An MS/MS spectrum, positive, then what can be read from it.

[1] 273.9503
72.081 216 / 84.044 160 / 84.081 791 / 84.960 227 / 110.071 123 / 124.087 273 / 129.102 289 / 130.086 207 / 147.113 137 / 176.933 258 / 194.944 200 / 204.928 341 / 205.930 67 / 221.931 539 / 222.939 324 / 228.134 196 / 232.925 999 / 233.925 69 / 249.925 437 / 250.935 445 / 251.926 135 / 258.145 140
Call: Likely inorganic or metal-containing ion. A better scan would help confirm this. Estimated probability 0.74. Retention 0.2 min.

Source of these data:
Organism: Mus musculus
Mass spectrometer: Q Exactive
Study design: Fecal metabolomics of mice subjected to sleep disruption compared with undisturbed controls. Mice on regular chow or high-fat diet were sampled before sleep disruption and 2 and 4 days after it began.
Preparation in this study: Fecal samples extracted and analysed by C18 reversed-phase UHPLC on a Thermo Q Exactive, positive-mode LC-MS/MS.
This injection: latitude and longitude as deposited: 42.06 N, 87.67 W; treatment: control (no sleep disruption); time: before sleep disruption; material: feces; method: C18 RP UHPLC, Q Exactive, positive mode; medium: regular chow diet; strain: C57BL/6N
Data set: ONR MouseStudy
